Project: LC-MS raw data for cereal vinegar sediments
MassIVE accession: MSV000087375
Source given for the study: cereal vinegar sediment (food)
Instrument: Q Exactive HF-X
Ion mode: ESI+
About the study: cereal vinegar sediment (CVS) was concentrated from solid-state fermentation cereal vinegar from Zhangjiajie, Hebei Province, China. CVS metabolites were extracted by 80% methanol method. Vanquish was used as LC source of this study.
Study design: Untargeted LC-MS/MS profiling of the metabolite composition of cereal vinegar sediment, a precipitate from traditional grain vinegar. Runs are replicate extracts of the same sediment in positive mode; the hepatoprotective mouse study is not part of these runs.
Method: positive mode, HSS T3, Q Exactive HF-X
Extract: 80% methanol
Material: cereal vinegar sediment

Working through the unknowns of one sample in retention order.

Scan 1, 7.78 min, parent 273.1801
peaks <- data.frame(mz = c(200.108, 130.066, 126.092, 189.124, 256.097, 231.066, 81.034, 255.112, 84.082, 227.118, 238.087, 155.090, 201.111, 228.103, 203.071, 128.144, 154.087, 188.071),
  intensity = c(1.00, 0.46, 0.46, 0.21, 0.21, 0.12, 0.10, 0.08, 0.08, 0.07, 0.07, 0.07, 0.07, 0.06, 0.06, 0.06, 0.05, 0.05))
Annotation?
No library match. Formula candidates: C13H25N2O4+, score 0.08. Small ions: 154.087 C8H12NO2+, 128.144 C8H18N+, 126.092 C7H12NO+, 84.082 C5H10N+, 81.034 C5H5O+.

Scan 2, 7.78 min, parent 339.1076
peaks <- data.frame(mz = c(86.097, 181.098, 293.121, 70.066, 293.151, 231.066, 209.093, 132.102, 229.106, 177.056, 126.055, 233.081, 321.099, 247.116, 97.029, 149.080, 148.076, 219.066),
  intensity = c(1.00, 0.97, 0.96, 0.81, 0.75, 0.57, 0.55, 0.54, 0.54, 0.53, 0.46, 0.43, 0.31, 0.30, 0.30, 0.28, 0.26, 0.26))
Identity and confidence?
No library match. No formula scored well. Precursor loses H2O to 321.099, C6H10O5 to 177.056. Small ions: 148.076 C9H10NO+, 132.102 C6H14NO2+, 126.055 C6H8NO2+, 97.029 C5H5O2+, 86.097 C5H12N+, 70.066 C4H8N+.

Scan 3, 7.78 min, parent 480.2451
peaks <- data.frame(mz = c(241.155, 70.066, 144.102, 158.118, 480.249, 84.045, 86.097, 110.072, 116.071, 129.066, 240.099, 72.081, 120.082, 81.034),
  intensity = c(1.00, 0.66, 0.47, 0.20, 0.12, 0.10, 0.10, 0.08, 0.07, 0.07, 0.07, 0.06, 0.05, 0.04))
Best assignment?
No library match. Formula candidates: C22H34N5O7+, score 0.16. Small ions: 158.118 C8H16NO2+, 144.102 C7H14NO2+, 129.066 C5H9N2O2+, 120.082 C8H10N+, 116.071 C5H10NO2+, 110.072 C5H8N3+, 86.097 C5H12N+, 84.045 C4H6NO+, 72.081 C4H10N+, 70.066 C4H8N+.

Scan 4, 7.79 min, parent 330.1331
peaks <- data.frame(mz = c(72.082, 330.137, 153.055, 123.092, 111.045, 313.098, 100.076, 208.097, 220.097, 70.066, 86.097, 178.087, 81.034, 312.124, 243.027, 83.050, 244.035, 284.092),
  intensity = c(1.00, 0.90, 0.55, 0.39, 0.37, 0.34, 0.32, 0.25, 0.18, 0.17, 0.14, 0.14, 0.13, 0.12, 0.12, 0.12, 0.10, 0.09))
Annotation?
Best ion formula, uncertain: C18H20NO5+.
Peak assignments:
  330.137 precursor
  312.124 C18H18NO4+ (H2O lost)
  220.097 C12H14NO3+ (C6H6O2 lost)
  208.097 C11H14NO3+ (C7H6O2 lost)
  178.087 C10H12NO2+ (C8H8O3 lost)
  153.055 C8H9O3+ (C10H11NO2 lost)
  111.045 C6H7O2+
  100.076 C5H10NO+
  86.097 C5H12N+
  83.050 C5H7O+
  81.034 C5H5O+
  72.082 C4H10N+
  70.066 C4H8N+

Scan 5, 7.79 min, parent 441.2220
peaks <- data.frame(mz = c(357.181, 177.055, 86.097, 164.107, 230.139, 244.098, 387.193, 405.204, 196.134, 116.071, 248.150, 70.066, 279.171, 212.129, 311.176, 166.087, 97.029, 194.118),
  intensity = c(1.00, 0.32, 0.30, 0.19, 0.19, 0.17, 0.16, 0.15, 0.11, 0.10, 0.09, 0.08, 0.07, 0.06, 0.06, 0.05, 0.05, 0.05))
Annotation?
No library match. Formula candidates: C21H33N2O8+, score 0.16. Precursor loses 2 H2O to 405.204, 3 H2O to 387.193. Small ions: 164.107 C10H14NO+, 116.071 C5H10NO2+, 97.029 C5H5O2+, 86.097 C5H12N+, 70.066 C4H8N+.

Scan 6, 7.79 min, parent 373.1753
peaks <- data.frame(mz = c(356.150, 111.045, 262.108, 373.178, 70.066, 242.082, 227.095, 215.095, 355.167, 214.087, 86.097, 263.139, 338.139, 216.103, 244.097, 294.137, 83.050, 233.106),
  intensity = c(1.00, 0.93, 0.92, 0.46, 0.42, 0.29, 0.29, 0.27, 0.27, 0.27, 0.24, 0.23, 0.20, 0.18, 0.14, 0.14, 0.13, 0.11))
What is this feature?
Best ion formula, uncertain: C20H25N2O5+.
Peak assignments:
  373.178 precursor
  356.150 C20H22NO5+ (NH3 lost)
  355.167 C20H23N2O4+ (H2O lost)
  338.139 C20H20NO4+ (H2O + NH3 lost)
  263.139 C14H19N2O3+ (C6H6O2 lost)
  262.108 C14H16NO4+ (C6H9NO lost)
  244.097 C14H14NO3+ (C6H11NO2 lost)
  242.082 C14H12NO3+ (C6H13NO2 lost)
  233.106 C13H15NO3+•
  227.095 C14H13NO2+•
  216.103 C13H14NO2+ (C7H11NO3 lost)
  215.095 C13H13NO2+•
  214.087 C13H12NO2+ (C7H13NO3 lost)
  111.045 C6H7O2+
  86.097 C5H12N+
  83.050 C5H7O+
  70.066 C4H8N+

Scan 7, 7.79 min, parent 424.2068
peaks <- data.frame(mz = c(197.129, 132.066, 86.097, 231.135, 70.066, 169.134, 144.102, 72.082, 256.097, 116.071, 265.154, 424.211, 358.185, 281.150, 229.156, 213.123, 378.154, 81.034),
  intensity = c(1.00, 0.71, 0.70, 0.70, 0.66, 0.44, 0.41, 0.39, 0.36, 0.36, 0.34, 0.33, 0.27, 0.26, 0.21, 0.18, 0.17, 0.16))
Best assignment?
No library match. No formula scored well. Small ions: 169.134 C9H17N2O+, 144.102 C7H14NO2+, 132.066 C5H10NO3+, 116.071 C5H10NO2+, 86.097 C5H12N+, 81.034 C5H5O+, 72.082 C4H10N+, 70.066 C4H8N+.

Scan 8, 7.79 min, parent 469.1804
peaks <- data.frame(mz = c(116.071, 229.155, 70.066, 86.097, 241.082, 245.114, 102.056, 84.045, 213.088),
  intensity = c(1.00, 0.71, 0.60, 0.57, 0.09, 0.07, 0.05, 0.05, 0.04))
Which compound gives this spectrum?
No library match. No formula scored well. Small ions: 116.071 C5H10NO2+, 86.097 C5H12N+, 70.066 C4H8N+.

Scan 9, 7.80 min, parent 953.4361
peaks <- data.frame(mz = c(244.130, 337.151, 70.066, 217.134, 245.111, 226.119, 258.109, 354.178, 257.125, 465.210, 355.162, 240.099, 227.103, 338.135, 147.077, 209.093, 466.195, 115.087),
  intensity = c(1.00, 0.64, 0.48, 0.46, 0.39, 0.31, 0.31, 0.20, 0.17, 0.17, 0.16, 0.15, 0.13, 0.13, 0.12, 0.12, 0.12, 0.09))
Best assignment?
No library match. No formula scored well. Small ions: 147.077 C5H11N2O3+, 115.087 C5H11N2O+, 70.066 C4H8N+.

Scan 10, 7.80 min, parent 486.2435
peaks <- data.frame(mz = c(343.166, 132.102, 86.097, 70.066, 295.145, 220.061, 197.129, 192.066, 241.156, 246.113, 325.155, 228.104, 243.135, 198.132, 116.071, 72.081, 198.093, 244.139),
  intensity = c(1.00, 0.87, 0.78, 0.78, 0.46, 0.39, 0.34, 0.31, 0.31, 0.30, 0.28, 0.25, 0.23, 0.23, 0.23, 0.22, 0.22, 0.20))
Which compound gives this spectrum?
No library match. No formula scored well. Small ions: 132.102 C6H14NO2+, 116.071 C5H10NO2+, 86.097 C5H12N+, 72.081 C4H10N+, 70.066 C4H8N+.

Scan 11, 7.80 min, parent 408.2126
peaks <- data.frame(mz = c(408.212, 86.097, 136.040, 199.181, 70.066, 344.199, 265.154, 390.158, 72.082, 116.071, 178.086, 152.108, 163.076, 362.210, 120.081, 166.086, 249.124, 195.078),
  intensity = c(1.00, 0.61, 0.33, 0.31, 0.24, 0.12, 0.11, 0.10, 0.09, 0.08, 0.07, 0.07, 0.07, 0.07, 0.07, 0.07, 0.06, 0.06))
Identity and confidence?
Ion C20H30N3O6+, likely [M+H]+ of C20H29N3O6; structure open.
Peak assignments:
  408.212 precursor
  362.210 C19H28N3O4+ (CH2O2 lost)
  344.199 C19H26N3O3+ (CH2O2 + H2O lost)
  249.124 C13H17N2O3+ (C7H13NO3 lost)
  199.181 C11H23N2O+
  195.078 C9H11N2O3+
  178.086 C10H12NO2+
  166.086 C9H12NO2+
  163.076 C10H11O2+
  152.108 C9H14NO+
  136.040 C7H6NO2+
  120.081 C8H10N+
  116.071 C5H10NO2+
  86.097 C5H12N+
  72.082 C4H10N+
  70.066 C4H8N+

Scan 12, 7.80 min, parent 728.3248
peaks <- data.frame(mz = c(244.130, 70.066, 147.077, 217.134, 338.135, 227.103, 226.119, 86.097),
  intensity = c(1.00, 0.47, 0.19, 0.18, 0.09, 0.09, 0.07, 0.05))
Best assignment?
Best ion formula, uncertain: C34H46N7O11+.
Peak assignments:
  244.130 C10H18N3O4+
  226.119 C10H16N3O3+
  217.134 C13H17N2O+
  147.077 C5H11N2O3+
  86.097 C5H12N+
  70.066 C4H8N+

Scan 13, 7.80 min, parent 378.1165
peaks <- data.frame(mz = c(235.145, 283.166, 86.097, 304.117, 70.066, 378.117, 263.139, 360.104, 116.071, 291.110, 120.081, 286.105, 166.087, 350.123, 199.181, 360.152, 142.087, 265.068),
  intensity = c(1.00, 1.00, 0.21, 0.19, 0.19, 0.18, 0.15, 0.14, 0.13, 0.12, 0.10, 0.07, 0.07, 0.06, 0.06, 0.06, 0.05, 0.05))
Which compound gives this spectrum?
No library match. No formula scored well. Precursor loses C2H2O3 to 304.117. Small ions: 142.087 C7H12NO2+, 120.081 C8H10N+, 116.071 C5H10NO2+, 86.097 C5H12N+, 70.066 C4H8N+.

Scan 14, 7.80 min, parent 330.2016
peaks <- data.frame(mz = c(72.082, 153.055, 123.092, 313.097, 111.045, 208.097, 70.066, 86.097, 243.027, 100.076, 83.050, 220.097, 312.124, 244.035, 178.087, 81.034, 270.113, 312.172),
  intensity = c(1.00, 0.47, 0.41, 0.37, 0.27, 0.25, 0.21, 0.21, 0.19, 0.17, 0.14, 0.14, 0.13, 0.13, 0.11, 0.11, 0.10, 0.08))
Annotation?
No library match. No formula scored well. Small ions: 153.055 C8H9O3+, 123.092 C7H11N2+, 111.045 C6H7O2+, 100.076 C5H10NO+, 86.097 C5H12N+, 83.050 C5H7O+, 81.034 C5H5O+, 72.082 C4H10N+, 70.066 C4H8N+.

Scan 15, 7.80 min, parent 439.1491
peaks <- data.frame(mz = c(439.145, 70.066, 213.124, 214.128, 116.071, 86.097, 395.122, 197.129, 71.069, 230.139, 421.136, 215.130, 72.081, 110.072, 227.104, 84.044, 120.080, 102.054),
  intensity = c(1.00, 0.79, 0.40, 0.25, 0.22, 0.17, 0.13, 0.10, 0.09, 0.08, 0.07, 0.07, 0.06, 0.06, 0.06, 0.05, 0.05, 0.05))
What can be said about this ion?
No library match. Formula candidates: C15H27N4O9S+, score 0.17. Small ions: 116.071 C5H10NO2+, 110.072 C5H8N3+, 86.097 C5H12N+, 84.044 C4H6NO+, 72.081 C4H10N+, 70.066 C4H8N+.

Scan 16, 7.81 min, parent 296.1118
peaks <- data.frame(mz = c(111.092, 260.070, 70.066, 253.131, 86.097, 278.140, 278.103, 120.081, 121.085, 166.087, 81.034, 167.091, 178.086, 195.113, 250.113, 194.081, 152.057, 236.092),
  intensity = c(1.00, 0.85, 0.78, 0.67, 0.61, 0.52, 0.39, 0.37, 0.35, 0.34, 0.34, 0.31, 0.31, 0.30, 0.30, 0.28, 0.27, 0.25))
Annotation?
Best ion formula, uncertain: C14H18NO6+. A better scan would help confirm this.
Peak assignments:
  278.103 C14H16NO5+ (H2O lost)
  260.070 C14H12O5+•
  236.092 C12H14NO4+ (C2H4O2 lost)
  194.081 C10H12NO3+ (C4H6O3 lost)
  178.086 C10H12NO2+ (C4H6O4 lost)
  166.087 C9H12NO2+ (C5H6O4 lost)
  120.081 C8H10N+ (C6H8O6 lost)
  86.097 C5H12N+
  81.034 C5H5O+
  70.066 C4H8N+

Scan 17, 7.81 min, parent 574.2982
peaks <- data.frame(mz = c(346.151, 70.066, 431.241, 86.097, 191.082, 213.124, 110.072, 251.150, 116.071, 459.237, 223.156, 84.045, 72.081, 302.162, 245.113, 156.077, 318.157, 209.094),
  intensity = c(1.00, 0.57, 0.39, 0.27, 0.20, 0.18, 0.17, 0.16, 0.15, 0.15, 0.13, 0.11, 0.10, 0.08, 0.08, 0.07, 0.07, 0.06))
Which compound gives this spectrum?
Ion C27H40N7O7+, likely [M+H]+ of C27H39N7O7; structure open.
Peak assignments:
  459.237 C22H31N6O5+ (C5H9NO2 lost)
  431.241 C21H31N6O4+ (C6H9NO3 lost)
  223.156 C11H19N4O+
  213.124 C10H17N2O3+
  209.094 C10H13N2O3+
  191.082 C10H11N2O2+
  156.077 C6H10N3O2+
  116.071 C5H10NO2+
  110.072 C5H8N3+
  86.097 C5H12N+
  84.045 C4H6NO+
  72.081 C4H10N+
  70.066 C4H8N+

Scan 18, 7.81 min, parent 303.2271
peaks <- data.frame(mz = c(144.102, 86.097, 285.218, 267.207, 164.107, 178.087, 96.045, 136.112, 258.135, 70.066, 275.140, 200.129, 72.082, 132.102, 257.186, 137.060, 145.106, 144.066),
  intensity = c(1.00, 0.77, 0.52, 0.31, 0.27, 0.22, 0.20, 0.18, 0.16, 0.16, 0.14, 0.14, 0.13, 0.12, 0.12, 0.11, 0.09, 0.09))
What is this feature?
Best ion formula, uncertain: C15H31N2O4+.
Peak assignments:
  285.218 C15H29N2O3+ (H2O lost)
  200.129 C10H18NO3+ (C5H13NO lost)
  164.107 C10H14NO+ (C5H17NO3 lost)
  144.102 C7H14NO2+ (C8H17NO2 lost)
  144.066 C6H10NO3+ (C9H21NO lost)
  137.060 C8H9O2+ (C7H22N2O2 lost)
  136.112 C9H14N+ (C6H17NO4 lost)
  132.102 C6H14NO2+ (C9H17NO2 lost)
  96.045 C5H6NO+
  86.097 C5H12N+
  72.082 C4H10N+
  70.066 C4H8N+

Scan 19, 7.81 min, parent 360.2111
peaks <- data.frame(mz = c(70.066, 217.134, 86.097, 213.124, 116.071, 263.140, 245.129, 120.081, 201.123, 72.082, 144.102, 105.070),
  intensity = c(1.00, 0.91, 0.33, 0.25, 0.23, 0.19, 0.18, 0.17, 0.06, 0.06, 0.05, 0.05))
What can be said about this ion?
Ion C16H30N3O6+, likely [M+H]+ of C16H29N3O6; structure open.
Peak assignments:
  263.140 C14H19N2O3+ (C2H11NO3 lost)
  245.129 C14H17N2O2+ (C2H13NO4 lost)
  217.134 C13H17N2O+ (C3H13NO5 lost)
  213.124 C10H17N2O3+ (C6H13NO3 lost)
  144.102 C7H14NO2+
  120.081 C8H10N+
  116.071 C5H10NO2+
  105.070 C8H9+
  86.097 C5H12N+
  72.082 C4H10N+
  70.066 C4H8N+

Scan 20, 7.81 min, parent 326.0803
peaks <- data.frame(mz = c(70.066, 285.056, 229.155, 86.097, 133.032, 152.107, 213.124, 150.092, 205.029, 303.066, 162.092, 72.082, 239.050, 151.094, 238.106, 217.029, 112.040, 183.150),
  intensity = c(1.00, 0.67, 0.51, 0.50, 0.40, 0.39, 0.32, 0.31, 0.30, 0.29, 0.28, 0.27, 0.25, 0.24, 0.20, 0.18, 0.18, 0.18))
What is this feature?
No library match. No formula scored well. Small ions: 152.107 C9H14NO+, 150.092 C9H12NO+, 112.040 C5H6NO2+, 86.097 C5H12N+, 72.082 C4H10N+, 70.066 C4H8N+.

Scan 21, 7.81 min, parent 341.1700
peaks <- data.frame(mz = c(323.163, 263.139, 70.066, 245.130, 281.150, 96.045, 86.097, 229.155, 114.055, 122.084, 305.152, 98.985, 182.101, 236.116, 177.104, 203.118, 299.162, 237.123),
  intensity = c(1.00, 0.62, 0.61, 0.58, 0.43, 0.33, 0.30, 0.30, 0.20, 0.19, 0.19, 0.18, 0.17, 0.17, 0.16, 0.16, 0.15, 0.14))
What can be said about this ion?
Ion C16H25N2O6+, likely [M+H]+ of C16H24N2O6; structure open.
Peak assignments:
  305.152 C16H21N2O4+ (2 H2O lost)
  299.162 C14H23N2O5+ (C2H2O lost)
  281.150 C14H21N2O4+ (C2H4O2 lost)
  263.139 C14H19N2O3+ (C2H6O3 lost)
  245.130 C14H17N2O2+ (C2H8O4 lost)
  236.116 C12H16N2O3+•
  229.155 C11H21N2O3+ (C5H4O3 lost)
  203.118 C12H15N2O+ (C4H10O5 lost)
  177.104 C10H13N2O+ (C6H12O5 lost)
  122.084 C7H10N2+•
  114.055 C5H8NO2+
  96.045 C5H6NO+
  86.097 C5H12N+
  70.066 C4H8N+

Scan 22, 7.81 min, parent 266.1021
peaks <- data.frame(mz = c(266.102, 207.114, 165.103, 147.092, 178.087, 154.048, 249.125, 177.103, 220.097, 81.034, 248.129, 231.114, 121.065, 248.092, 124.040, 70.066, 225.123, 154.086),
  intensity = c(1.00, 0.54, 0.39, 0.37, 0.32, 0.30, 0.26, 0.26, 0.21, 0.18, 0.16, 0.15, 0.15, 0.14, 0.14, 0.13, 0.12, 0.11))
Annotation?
Best ion formula, uncertain: C13H16NO5+.

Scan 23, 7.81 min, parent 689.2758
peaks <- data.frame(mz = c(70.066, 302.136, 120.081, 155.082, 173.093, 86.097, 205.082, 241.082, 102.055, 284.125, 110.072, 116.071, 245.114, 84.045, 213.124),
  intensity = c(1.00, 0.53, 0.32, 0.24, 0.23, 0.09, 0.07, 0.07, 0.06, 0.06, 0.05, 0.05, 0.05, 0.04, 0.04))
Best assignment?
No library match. No formula scored well. Small ions: 173.093 C7H13N2O3+, 155.082 C7H11N2O2+, 120.081 C8H10N+, 116.071 C5H10NO2+, 110.072 C5H8N3+, 102.055 C4H8NO2+, 86.097 C5H12N+, 70.066 C4H8N+.

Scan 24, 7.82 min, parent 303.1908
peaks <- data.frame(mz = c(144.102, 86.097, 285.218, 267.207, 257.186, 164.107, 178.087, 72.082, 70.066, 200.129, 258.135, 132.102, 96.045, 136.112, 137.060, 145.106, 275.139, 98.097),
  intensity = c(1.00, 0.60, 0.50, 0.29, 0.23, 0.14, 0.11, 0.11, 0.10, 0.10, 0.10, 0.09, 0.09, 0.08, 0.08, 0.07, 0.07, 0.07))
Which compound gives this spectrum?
Best ion formula, uncertain: C14H27N2O5+. Class: Carboxylic acids and derivatives.
Peak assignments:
  258.135 C12H20NO5+ (C2H7N lost)
  200.129 C10H18NO3+ (C4H9NO2 lost)
  164.107 C10H14NO+ (C4H13NO4 lost)
  144.102 C7H14NO2+ (C7H13NO3 lost)
  137.060 C8H9O2+ (C6H18N2O3 lost)
  136.112 C9H14N+ (C5H13NO5 lost)
  132.102 C6H14NO2+ (C8H13NO3 lost)
  98.097 C6H12N+
  96.045 C5H6NO+
  86.097 C5H12N+
  72.082 C4H10N+
  70.066 C4H8N+

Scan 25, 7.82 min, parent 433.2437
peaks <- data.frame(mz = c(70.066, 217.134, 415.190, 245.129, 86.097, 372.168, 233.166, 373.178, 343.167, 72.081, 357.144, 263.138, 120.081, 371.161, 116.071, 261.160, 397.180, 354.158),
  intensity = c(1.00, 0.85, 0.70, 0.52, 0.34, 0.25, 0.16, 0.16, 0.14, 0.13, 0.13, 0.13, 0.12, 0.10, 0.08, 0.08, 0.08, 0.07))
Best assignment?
Best ion formula, uncertain: C22H33N4O5+.
Peak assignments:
  373.178 C20H25N2O5+ (C2H8N2 lost)
  372.168 C20H24N2O5+•
  343.167 C19H23N2O4+ (C3H10N2O lost)
  245.129 C14H17N2O2+ (C8H16N2O3 lost)
  233.166 C14H21N2O+
  217.134 C13H17N2O+
  120.081 C8H10N+
  116.071 C5H10NO2+
  86.097 C5H12N+
  72.081 C4H10N+
  70.066 C4H8N+
